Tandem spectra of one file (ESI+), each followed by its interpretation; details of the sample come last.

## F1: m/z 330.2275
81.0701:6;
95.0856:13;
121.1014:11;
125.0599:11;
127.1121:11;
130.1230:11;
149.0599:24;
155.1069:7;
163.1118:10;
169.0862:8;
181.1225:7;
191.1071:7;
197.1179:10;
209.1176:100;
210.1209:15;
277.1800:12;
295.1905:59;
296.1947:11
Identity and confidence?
Ion C17H32NO5+, likely [M+NH4]+ of C17H28O5; structure open. Estimated probability 0.82. Retention 216 s.
Peak formulas, by exact mass: 81.0701 = C6H9+ | 95.0856 = C7H11+ | 121.1014 = C9H13+ | 125.0599 = C7H9O2+ | 127.1121 = C8H15O+ | 149.0599 = C9H9O2+ | 155.1069 = C9H15O2+ | 163.1118 = C11H15O+ | 169.0862 = C9H13O3+ | 181.1225 = C11H17O2+ | 197.1179 = C11H17O3+ | 277.1800 = C17H25O3+ loss of 2 H2O + NH3 | 295.1905 = C17H27O4+ loss of H2O + NH3

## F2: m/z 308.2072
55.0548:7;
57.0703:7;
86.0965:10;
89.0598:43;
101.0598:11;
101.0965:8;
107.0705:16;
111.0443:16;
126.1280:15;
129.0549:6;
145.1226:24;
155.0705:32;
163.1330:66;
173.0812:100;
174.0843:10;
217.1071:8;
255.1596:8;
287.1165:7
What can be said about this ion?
Composition C14H30NO6+; not identified further. Estimated probability 1.00. Retention 236 s.
Peak formulas, by exact mass: 55.0548 = C4H7+ | 57.0703 = C4H9+ | 89.0598 = C4H9O2+ | 101.0598 = C5H9O2+ | 101.0965 = C6H13O+ | 107.0705 = C4H11O3+ | 111.0443 = C6H7O2+ | 129.0549 = C6H9O3+ | 145.1226 = C8H17O2+ | 155.0705 = C8H11O3+ | 163.1330 = C8H19O3+ | 255.1596 = C14H23O4+ loss of 2 H2O + NH3

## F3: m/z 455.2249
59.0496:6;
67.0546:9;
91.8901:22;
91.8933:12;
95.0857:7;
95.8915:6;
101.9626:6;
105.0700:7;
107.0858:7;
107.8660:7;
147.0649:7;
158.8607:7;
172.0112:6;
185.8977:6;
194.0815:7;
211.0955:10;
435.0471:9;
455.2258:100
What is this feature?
Tentative composition C21H36NaO9+. A better scan would help confirm this. Retention 245 s.

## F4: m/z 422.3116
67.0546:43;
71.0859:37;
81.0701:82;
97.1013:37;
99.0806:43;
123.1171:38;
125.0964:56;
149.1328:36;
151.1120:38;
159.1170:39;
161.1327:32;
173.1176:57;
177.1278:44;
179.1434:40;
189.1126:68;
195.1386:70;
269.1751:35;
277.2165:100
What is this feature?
Likely the lipid MG 18:1;O3 (C21H40O7, [M+NH4]+). Estimated probability 0.84. Retention 228 s.
Peak formulas, by exact mass: 67.0546 = C5H7+ | 71.0859 = C5H11+ | 81.0701 = C6H9+ | 97.1013 = C7H13+ | 99.0806 = C6H11O+ | 123.1171 = C9H15+ | 125.0964 = C8H13O+ | 149.1328 = C11H17+ | 151.1120 = C10H15O+ | 159.1170 = C12H15+ | 161.1327 = C12H17+ | 173.1176 = C9H17O3+ | 177.1278 = C12H17O+ | 179.1434 = C12H19O+ | 189.1126 = C9H17O4+ | 195.1386 = C12H19O2+ | 277.2165 = C18H29O2+

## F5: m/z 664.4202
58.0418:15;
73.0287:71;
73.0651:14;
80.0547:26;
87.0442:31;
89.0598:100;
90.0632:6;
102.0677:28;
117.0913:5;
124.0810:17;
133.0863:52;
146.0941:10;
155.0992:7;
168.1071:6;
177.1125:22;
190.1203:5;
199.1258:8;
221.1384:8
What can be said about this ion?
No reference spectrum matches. Ranked ion formulas (unconfirmed): C33H63NO10P+, score 0.45. Low-mass fragments fit 133.0863 C6H13O3+, 117.0913 C6H13O2+, 89.0598 C4H9O2+, 87.0442 C4H7O2+, 73.0651 C4H9O+, 73.0287 C3H5O2+. Commonly read as 133.0863 (polyethylene glycol unit), 89.0598 (polyethylene glycol unit), though other structures fit. Retention 254 s.

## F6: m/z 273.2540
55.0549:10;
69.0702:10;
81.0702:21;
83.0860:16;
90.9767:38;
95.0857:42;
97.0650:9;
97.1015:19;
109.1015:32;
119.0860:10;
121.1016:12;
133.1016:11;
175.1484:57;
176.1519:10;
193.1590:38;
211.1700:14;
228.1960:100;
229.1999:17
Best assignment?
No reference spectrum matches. Ranked ion formulas (unconfirmed): C15H33N2O2+, score 0.10. Neutral losses: C2H7N to 228.1960. Low-mass fragments fit 109.1015 C8H13+, 97.1015 C7H13+, 95.0857 C7H11+, 83.0860 C6H11+, 81.0702 C6H9+, 69.0702 C5H9+, 55.0549 C4H7+. Retention 252 s.

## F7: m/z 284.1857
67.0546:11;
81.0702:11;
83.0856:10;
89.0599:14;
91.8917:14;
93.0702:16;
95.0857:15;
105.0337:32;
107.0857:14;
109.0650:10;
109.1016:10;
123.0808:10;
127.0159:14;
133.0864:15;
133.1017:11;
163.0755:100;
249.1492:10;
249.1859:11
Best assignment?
Tentative composition C15H26NO4+. Estimated probability 0.84. Retention 230 s.
Peak formulas, by exact mass: 67.0546 = C5H7+ | 81.0702 = C6H9+ | 83.0856 = C6H11+ | 93.0702 = C7H9+ | 95.0857 = C7H11+ | 105.0337 = C7H5O+ | 107.0857 = C8H11+ | 109.0650 = C7H9O+ | 109.1016 = C8H13+ | 123.0808 = C8H11O+ | 133.1017 = C10H13+ | 249.1492 = C15H21O3+ loss of H2O + NH3

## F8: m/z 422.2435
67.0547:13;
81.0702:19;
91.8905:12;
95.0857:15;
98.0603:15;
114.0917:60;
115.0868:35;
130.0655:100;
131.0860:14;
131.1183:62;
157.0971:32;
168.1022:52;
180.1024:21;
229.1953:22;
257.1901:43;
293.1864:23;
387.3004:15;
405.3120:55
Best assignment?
Ion C25H32N3O3+, likely [M+H]+ of C25H31N3O3; structure open. A better scan would help confirm this. Estimated probability 0.81. Retention 256 s.
Peak formulas, by exact mass: 67.0547 = C5H7+ | 81.0702 = C6H9+ | 95.0857 = C7H11+ | 98.0603 = C5H8NO+ | 114.0917 = C6H12NO+ | 115.0868 = C5H11N2O+ | 130.0655 = C9H8N+ | 131.0860 = C10H11+ | 131.1183 = C6H15N2O+ | 157.0971 = C7H13N2O2+ | 168.1022 = C9H14NO2+ | 180.1024 = C10H14NO2+ | 229.1953 = C17H25+ | 257.1901 = C18H25O+ | 293.1864 = C16H25N2O3+

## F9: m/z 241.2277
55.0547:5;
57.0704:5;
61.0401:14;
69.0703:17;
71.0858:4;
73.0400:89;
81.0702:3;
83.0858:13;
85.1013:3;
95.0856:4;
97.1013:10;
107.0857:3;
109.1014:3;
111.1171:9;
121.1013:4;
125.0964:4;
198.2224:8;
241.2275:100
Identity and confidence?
Ion C14H29N2O+, likely [M+H]+ of C14H28N2O; structure open. Estimated probability 0.88. Retention 254 s.
Possible structures for C14H28N2O [M+H]+ (probability): 4-undecylimidazolidin-2-one, CCCCCCCCCCCC1CNC(=O)N1 0.08 | 5,5-dipentyl-1,3-diazinan-2-one, CCCCCC1(CCCCC)CNC(=O)NC1 0.07 | 4,5,6-tri(propan-2-yl)-1,3-diazepan-2-one, CC(C)C1CNC(=O)NC(C(C)C)C1C(C)C 0.04 | CCCCCC1(CCCCC)CCNC(=O)N1 (in silico) 0.03 | none of these 0.78
Peak formulas, by exact mass: 55.0547 = C4H7+ | 57.0704 = C4H9+ | 69.0703 = C5H9+ | 71.0858 = C5H11+ | 73.0400 = C2H5N2O+ | 83.0858 = C6H11+ | 95.0856 = C7H11+ | 97.1013 = C7H13+ | 111.1171 = C8H15+ | 121.1013 = C9H13+ | 125.0964 = C8H13O+ | 198.2224 = C13H28N+ loss of HNCO | 241.2275 = C14H29N2O+ (precursor)

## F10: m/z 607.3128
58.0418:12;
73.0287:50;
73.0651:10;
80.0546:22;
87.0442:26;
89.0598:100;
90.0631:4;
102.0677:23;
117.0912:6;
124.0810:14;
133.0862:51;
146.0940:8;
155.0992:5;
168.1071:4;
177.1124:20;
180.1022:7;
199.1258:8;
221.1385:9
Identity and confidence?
Tentative composition C33H43N4O7+. Estimated probability 0.59. Retention 228 s.
Peak formulas, by exact mass: 73.0287 = C3H5O2+ | 73.0651 = C4H9O+ | 87.0442 = C4H7O2+ | 117.0912 = C6H13O2+ | 180.1022 = C10H14NO2+

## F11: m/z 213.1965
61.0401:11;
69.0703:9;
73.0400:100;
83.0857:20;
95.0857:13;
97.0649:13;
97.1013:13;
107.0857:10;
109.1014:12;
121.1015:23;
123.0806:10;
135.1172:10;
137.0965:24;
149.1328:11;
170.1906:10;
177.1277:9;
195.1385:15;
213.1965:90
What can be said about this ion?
Ion C12H25N2O+, likely [M+H]+ of C12H24N2O; structure open. Estimated probability 0.84. Retention 220 s.
Peak formulas, by exact mass: 69.0703 = C5H9+ | 73.0400 = C2H5N2O+ | 83.0857 = C6H11+ | 95.0857 = C7H11+ | 97.0649 = C6H9O+ | 97.1013 = C7H13+ | 107.0857 = C8H11+ | 109.1014 = C8H13+ | 121.1015 = C9H13+ loss of C3H12N2O | 135.1172 = C10H15+ loss of C2H10N2O | 149.1328 = C11H17+ loss of CH8N2O | 170.1906 = C11H24N+ loss of HNCO | 213.1965 = C12H25N2O+ (precursor)

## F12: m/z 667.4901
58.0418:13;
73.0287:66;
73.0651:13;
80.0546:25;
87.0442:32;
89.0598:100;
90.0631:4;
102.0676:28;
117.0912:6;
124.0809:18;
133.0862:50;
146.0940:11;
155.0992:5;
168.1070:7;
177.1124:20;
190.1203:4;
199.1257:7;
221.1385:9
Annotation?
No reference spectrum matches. Ranked ion formulas (unconfirmed): C35H72O9P+, score 0.11. Low-mass fragments fit 133.0862 C6H13O3+, 117.0912 C6H13O2+, 89.0598 C4H9O2+, 87.0442 C4H7O2+, 73.0651 C4H9O+, 73.0287 C3H5O2+. Commonly read as 133.0862 (polyethylene glycol unit), 89.0598 (polyethylene glycol unit), though other structures fit. Retention 248 s.

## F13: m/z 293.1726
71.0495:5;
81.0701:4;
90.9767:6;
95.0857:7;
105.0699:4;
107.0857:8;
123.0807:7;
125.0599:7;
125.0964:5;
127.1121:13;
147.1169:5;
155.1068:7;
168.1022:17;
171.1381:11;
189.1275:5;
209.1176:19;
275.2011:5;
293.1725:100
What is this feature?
Tentative composition C15H26NaO4+. The call may need more than this one scan. Estimated probability 0.64. Retention 217 s.
Peak formulas, by exact mass: 71.0495 = C4H7O+ | 81.0701 = C6H9+ | 95.0857 = C7H11+ | 105.0699 = C8H9+ | 107.0857 = C8H11+ | 123.0807 = C8H11O+ | 125.0599 = C7H9O2+ | 125.0964 = C8H13O+ | 127.1121 = C8H15O+ | 147.1169 = C11H15+ | 155.1068 = C9H15O2+ | 171.1381 = C10H19O2+ | 189.1275 = C13H17O+ | 209.1176 = C12H17O3+ loss of C3H9NaO | 293.1725 = C15H26NaO4+ (precursor)

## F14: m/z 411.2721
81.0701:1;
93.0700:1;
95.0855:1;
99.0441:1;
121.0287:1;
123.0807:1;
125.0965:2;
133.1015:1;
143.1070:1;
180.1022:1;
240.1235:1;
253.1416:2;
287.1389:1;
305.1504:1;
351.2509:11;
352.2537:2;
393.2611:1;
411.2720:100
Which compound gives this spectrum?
Tentative composition C21H40NaO6+. Estimated probability 0.84. Retention 216 s.
Peak formulas, by exact mass: 81.0701 = C6H9+ | 93.0700 = C7H9+ | 95.0855 = C7H11+ | 99.0441 = C5H7O2+ | 121.0287 = C7H5O2+ | 123.0807 = C8H11O+ | 125.0965 = C8H13O+ | 133.1015 = C10H13+ | 143.1070 = C8H15O2+ | 253.1416 = C12H22NaO4+ | 351.2509 = C19H36NaO4+ loss of C2H4O2 | 393.2611 = C21H38NaO5+ loss of H2O | 411.2720 = C21H40NaO6+ (precursor)

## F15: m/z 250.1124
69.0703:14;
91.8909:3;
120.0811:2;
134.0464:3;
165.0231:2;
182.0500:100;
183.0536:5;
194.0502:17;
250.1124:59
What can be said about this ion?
[M+H]+ of C11H15N5S; best candidate, uncertain: N-(3-methylbut-2-enyl)-2-methylsulfanyl-7H-purin-6-amine, CSc1nc(NCC=C(C)C)c2[nH]cnc2n1. Estimated probability 0.60. Retention 225 s.
Possible structures for C11H15N5S [M+H]+ (probability): N-(3-methylbut-2-enyl)-2-methylsulfanyl-7H-purin-6-amine, CSc1nc(NCC=C(C)C)c2[nH]cnc2n1 0.60 | none of these 0.40
Peak formulas, by exact mass: 69.0703 = C5H9+ | 182.0500 = C6H8N5S+ loss of C5H8 | 194.0502 = C7H8N5S+ loss of C4H8 | 250.1124 = C11H16N5S+ (precursor)

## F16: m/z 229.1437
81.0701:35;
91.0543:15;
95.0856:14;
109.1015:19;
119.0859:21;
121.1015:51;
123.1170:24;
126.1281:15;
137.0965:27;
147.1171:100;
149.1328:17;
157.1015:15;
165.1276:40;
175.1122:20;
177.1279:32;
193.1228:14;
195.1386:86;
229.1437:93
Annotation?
Tentatively the lipid FA 12:2;O2 (C12H20O4, [M+H]+). Estimated probability 0.65. Retention 221 s.
Peak formulas, by exact mass: 81.0701 = C6H9+ | 91.0543 = C7H7+ | 95.0856 = C7H11+ | 109.1015 = C8H13+ | 119.0859 = C9H11+ | 121.1015 = C9H13+ | 123.1170 = C9H15+ | 137.0965 = C9H13O+ loss of C3H8O3 | 147.1171 = C11H15+ loss of CH6O4 | 149.1328 = C11H17+ loss of CH4O4 | 157.1015 = C12H13+ loss of H8O4 | 165.1276 = C11H17O+ loss of CH2O2 + H2O | 175.1122 = C12H15O+ loss of 3 H2O | 193.1228 = C12H17O2+ loss of 2 H2O | 229.1437 = C12H21O4+ (precursor)

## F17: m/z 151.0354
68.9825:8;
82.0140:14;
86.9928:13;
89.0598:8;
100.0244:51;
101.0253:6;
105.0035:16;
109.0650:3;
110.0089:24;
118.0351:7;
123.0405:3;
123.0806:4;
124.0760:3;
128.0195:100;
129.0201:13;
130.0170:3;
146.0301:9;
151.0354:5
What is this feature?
Probably not a sample metabolite as such: magnesium adduct ion, MgC5H7N2O2+. Estimated probability 0.79. Retention 224 s.

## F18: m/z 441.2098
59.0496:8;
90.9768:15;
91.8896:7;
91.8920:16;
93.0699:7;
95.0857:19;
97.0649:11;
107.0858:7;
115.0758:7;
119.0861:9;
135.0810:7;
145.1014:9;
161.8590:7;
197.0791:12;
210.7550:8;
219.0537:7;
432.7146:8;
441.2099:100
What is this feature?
Ion C20H34NaO9+, likely [M+Na]+ of C20H34O9; structure open. A better scan would help confirm this. Estimated probability 0.91. Retention 231 s.
Peak formulas, by exact mass: 59.0496 = C3H7O+ | 93.0699 = C7H9+ | 95.0857 = C7H11+ | 97.0649 = C6H9O+ | 107.0858 = C8H11+ | 115.0758 = C6H11O2+ | 119.0861 = C9H11+ | 135.0810 = C9H11O+ | 145.1014 = C11H13+ | 197.0791 = C8H14NaO4+ | 441.2099 = C20H34NaO9+ (precursor)

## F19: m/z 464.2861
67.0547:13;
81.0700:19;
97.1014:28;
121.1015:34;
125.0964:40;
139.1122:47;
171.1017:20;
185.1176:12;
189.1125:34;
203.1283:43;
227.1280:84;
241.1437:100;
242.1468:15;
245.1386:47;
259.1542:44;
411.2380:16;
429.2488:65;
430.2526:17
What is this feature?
Tentative composition C22H42NO9+. Retention 255 s.
Peak formulas, by exact mass: 67.0547 = C5H7+ | 81.0700 = C6H9+ | 97.1014 = C7H13+ | 121.1015 = C9H13+ | 125.0964 = C8H13O+ | 139.1122 = C9H15O+ | 171.1017 = C9H15O3+ | 185.1176 = C10H17O3+ | 189.1125 = C9H17O4+ | 203.1283 = C10H19O4+ | 227.1280 = C12H19O4+ | 241.1437 = C13H21O4+ | 245.1386 = C12H21O5+ | 259.1542 = C13H23O5+ | 411.2380 = C22H35O7+ loss of 2 H2O + NH3 | 429.2488 = C22H37O8+ loss of H2O + NH3

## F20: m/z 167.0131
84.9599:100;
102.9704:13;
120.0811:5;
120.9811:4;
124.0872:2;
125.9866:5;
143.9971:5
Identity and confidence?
Likely inorganic or metal-containing ion. Estimated probability 0.80. Retention 253 s.

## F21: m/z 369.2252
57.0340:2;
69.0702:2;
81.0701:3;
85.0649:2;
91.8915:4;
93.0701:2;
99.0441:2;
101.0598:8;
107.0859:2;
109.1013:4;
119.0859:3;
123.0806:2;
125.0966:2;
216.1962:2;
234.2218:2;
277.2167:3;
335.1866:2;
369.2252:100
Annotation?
Tentatively the lipid FA 18:1;O4 (C18H34O6, [M+Na]+). This ion alone may not settle the call. Estimated probability 0.81. Retention 227 s.
Peak formulas, by exact mass: 57.0340 = C3H5O+ | 69.0702 = C5H9+ | 81.0701 = C6H9+ | 85.0649 = C5H9O+ | 93.0701 = C7H9+ | 99.0441 = C5H7O2+ | 101.0598 = C5H9O2+ | 107.0859 = C8H11+ | 109.1013 = C8H13+ | 119.0859 = C9H11+ | 123.0806 = C8H11O+ | 125.0966 = C8H13O+ | 277.2167 = C18H29O2+ loss of H5NaO4 | 369.2252 = C18H34NaO6+ (precursor)

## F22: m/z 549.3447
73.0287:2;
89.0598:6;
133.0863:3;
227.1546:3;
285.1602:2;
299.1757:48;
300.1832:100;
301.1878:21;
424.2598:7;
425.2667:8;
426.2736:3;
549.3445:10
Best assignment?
Ion C32H45N4O4+, likely [M+H]+ of C32H44N4O4; structure open. A better scan would help confirm this. Estimated probability 0.87. Retention 224 s.
Peak formulas, by exact mass: 299.1757 = C18H23N2O2+ | 300.1832 = C18H24N2O2+• | 424.2598 = C25H34N3O3+ | 549.3445 = C32H45N4O4+ (precursor)

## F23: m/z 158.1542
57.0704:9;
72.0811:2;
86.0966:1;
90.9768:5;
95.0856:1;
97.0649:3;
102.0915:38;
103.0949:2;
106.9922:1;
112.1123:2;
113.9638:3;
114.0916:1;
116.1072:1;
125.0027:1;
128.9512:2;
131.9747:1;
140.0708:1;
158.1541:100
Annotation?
Ion C9H20NO+, likely [M+H]+ of C9H19NO; structure open. Estimated probability 0.86. Retention 251 s.
Possible structures for C9H19NO [M+H]+ (probability): N-(2-methylpropyl)pentanamide, CCCCC(=O)NCC(C)C 0.11 | 3-methyl-N-(2-methylpropyl)butanamide, CC(C)CNC(=O)CC(C)C 0.08 | N,N-dibutylformamide, CCCCN(C=O)CCCC 0.04 | none of these 0.77
Peak formulas, by exact mass: 57.0704 = C4H9+ | 72.0811 = C4H10N+ loss of C5H10O | 102.0915 = C5H12NO+ loss of C4H8 | 112.1123 = C7H14N+ loss of C2H6O | 158.1541 = C9H20NO+ (precursor)

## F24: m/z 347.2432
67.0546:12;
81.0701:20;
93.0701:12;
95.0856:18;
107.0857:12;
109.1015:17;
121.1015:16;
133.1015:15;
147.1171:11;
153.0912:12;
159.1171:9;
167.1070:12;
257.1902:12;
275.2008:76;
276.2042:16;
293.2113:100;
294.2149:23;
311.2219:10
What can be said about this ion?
Ion C18H35O6+, likely [M+H]+ of C18H34O6; structure open. Class: Fatty Acyls. Estimated probability 1.00. Retention 226 s.
Possible structures for C18H34O6 [M+H]+ (probability): Phloionic acid, O=C(O)CCCCCCCC(O)C(O)CCCCCCCC(=O)O 0.30 | none of these 0.70
Peak formulas, by exact mass: 67.0546 = C5H7+ | 81.0701 = C6H9+ | 93.0701 = C7H9+ | 95.0856 = C7H11+ | 107.0857 = C8H11+ | 109.1015 = C8H13+ | 121.1015 = C9H13+ | 133.1015 = C10H13+ | 147.1171 = C11H15+ | 153.0912 = C9H13O2+ | 159.1171 = C12H15+ | 167.1070 = C10H15O2+ | 257.1902 = C18H25O+ loss of H10O5 | 275.2008 = C18H27O2+ loss of H8O4 | 293.2113 = C18H29O3+ loss of 3 H2O | 311.2219 = C18H31O4+ loss of 2 H2O

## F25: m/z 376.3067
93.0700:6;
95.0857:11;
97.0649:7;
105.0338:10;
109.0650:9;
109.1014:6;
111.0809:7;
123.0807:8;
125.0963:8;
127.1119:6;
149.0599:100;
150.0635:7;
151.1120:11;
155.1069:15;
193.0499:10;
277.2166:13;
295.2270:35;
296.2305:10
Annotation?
Ion C20H42NO5+, likely [M+NH4]+ of C20H38O5; structure open. Estimated probability 0.83. Retention 255 s.
Peak formulas, by exact mass: 93.0700 = C7H9+ | 95.0857 = C7H11+ | 97.0649 = C6H9O+ | 105.0338 = C7H5O+ | 109.0650 = C7H9O+ | 109.1014 = C8H13+ | 111.0809 = C7H11O+ | 123.0807 = C8H11O+ | 125.0963 = C8H13O+ | 127.1119 = C8H15O+ | 149.0599 = C9H9O2+ | 151.1120 = C10H15O+ | 155.1069 = C9H15O2+ | 277.2166 = C18H29O2+ loss of C2H13NO3 | 295.2270 = C18H31O3+ loss of C2H11NO2

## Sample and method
Organism: Homo sapiens
Instrument: Q Exactive
Study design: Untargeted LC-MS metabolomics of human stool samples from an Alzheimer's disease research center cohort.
Sample metadata: material: stool
Title: U19 Stanford ADRC Samples
Keywords: metabolomics, stool samples
Accession: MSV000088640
